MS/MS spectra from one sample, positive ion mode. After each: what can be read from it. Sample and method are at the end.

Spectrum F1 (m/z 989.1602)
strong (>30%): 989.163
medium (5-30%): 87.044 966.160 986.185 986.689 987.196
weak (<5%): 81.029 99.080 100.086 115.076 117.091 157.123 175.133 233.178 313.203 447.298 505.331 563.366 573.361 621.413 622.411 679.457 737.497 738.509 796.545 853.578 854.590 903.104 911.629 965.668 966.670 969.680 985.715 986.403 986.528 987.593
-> Low-mass fragments fit 115.076 C6H11O2+, 100.086 C4H10N3+, 87.044 C4H7O2+. tR 603 s.

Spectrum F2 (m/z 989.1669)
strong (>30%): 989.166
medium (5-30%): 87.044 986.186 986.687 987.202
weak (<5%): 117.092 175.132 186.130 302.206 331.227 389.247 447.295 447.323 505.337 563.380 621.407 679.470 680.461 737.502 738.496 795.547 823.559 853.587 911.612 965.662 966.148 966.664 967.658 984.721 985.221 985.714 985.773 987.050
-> Low-mass fragments fit 117.092 C6H13O2+, 87.044 C4H7O2+. tR 604 s.

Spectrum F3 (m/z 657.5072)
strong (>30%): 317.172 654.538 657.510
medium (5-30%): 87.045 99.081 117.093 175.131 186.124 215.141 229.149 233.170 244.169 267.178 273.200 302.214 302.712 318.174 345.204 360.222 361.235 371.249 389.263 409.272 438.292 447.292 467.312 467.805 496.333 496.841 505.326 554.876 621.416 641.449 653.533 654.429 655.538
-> Low-mass fragments fit 99.081 C6H11O+, 87.045 C4H7O2+. tR 604 s.

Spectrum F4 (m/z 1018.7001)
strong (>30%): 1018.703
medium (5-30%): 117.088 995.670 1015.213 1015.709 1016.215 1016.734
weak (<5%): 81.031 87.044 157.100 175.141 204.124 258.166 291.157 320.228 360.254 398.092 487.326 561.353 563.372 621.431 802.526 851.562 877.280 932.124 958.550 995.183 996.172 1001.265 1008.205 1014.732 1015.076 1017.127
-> Low-mass fragments fit 157.100 C12H13+, 87.044 C4H7O2+. tR 610 s.

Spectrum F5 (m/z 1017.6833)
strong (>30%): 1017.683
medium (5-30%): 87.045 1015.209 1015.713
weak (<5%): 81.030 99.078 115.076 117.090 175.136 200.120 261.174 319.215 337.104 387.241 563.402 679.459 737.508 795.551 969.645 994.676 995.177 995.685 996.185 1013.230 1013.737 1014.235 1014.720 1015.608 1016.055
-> Low-mass fragments fit 115.076 C6H11O2+, 87.045 C4H7O2+. tR 614 s.

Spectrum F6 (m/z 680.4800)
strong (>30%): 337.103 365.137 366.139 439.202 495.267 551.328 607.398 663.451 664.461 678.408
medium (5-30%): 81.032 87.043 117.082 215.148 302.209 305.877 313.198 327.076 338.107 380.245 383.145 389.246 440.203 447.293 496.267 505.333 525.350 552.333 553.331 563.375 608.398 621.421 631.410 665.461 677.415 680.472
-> [M+NH4]+ of C42H63O4P, probably Tris(2,4-di-tert-butylphenyl)phosphate, CC(C)(C)c1ccc(OP(=O)(Oc2ccc(C(C)(C)C)cc2C(C)(C)C)Oc2ccc(C(C)(C)C)cc2C(C)(C)C)c(C(C)(C)C)c1. tR 615 s.

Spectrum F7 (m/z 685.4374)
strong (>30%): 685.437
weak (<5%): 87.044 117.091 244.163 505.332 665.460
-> Tentative composition C42H63NaO4P+. This ion alone may not settle the call. tR 615 s.

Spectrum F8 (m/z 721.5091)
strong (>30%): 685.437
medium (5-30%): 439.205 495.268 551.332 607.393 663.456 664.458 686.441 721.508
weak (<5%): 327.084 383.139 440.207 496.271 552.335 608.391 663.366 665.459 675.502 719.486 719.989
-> Tentative composition C44H70N2O4P+. This ion alone may not settle the call. Much of the strong signal is not assigned to this ion. tR 616 s.

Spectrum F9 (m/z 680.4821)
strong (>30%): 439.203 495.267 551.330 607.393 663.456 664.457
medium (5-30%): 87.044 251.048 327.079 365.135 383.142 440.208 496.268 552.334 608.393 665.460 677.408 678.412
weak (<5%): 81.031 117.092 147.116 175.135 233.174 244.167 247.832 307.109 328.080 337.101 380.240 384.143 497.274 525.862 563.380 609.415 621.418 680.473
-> Precursor loses NH3 to 663.456. [M+NH4]+ of C42H63O4P, probably Tris(2,4-di-tert-butylphenyl)phosphate, CC(C)(C)c1ccc(OP(=O)(Oc2ccc(C(C)(C)C)cc2C(C)(C)C)Oc2ccc(C(C)(C)C)cc2C(C)(C)C)c(C(C)(C)C)c1. Class: Organic phosphoric acids and derivatives. tR 616 s.
Candidates for C42H63O4P [M+NH4]+, with the chance of each: Tris(2,4-di-tert-butylphenyl)phosphate, CC(C)(C)c1ccc(OP(=O)(Oc2ccc(C(C)(C)C)cc2C(C)(C)C)Oc2ccc(C(C)(C)C)cc2C(C)(C)C)c(C(C)(C)C)c1: 77%; something else: 23%

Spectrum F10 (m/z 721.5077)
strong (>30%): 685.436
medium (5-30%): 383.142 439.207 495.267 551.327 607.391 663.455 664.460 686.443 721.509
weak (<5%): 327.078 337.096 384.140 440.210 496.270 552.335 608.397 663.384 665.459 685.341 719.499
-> Tentative composition C44H70N2O4P+. This ion alone may not settle the call. Much of the strong signal is not assigned to this ion. tR 616 s.

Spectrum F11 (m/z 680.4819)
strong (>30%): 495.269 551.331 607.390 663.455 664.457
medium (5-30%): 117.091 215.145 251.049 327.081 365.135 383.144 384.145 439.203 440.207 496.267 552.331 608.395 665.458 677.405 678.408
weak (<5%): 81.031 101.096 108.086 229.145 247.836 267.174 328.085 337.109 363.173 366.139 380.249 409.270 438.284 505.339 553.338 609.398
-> Precursor loses NH3 to 663.455. [M+NH4]+ of C42H63O4P, probably Tris(2,4-di-tert-butylphenyl)phosphate, CC(C)(C)c1ccc(OP(=O)(Oc2ccc(C(C)(C)C)cc2C(C)(C)C)Oc2ccc(C(C)(C)C)cc2C(C)(C)C)c(C(C)(C)C)c1. Class: Organic phosphoric acids and derivatives. tR 617 s.
Candidates for C42H63O4P [M+NH4]+, with the chance of each: Tris(2,4-di-tert-butylphenyl)phosphate, CC(C)(C)c1ccc(OP(=O)(Oc2ccc(C(C)(C)C)cc2C(C)(C)C)Oc2ccc(C(C)(C)C)cc2C(C)(C)C)c(C(C)(C)C)c1: 78%; something else: 22%

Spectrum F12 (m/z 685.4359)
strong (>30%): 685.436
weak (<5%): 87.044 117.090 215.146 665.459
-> Tentative composition C42H63NaO4P+. This ion alone may not settle the call. tR 617 s.

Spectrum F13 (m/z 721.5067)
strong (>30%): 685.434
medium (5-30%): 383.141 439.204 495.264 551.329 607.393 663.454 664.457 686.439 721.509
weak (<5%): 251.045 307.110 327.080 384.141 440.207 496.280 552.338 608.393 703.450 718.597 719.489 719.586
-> Tentative composition C44H70N2O4P+. This ion alone may not settle the call. Much of the strong signal is not assigned to this ion. tR 617 s.

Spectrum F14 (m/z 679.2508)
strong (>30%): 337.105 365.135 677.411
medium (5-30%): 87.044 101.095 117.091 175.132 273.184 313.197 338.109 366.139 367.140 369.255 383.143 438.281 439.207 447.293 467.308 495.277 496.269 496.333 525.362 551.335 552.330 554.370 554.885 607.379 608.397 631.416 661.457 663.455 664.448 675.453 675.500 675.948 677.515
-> Low-mass fragments fit 117.091 C6H13O2+, 87.044 C4H7O2+. tR 623 s.

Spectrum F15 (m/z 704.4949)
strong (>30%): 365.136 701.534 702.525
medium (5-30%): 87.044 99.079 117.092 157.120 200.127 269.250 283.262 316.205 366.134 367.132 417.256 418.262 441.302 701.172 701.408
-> Low-mass fragments fit 117.092 C6H13O2+, 87.044 C4H7O2+. tR 623 s.

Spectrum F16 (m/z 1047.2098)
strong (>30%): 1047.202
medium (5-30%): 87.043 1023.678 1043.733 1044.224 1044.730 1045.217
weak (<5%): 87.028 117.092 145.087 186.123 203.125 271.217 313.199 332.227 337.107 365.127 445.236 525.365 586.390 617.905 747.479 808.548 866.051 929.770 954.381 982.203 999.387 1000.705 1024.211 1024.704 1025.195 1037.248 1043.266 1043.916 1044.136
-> Low-mass fragments fit 117.092 C6H13O2+, 87.043 C4H7O2+. tR 625 s.

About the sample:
Source: Homo sapiens
MS platform: maXis
Sample: material: feces
Dataset: Danone fermentation study
Keywords: fecal, fermentation, fermented foods
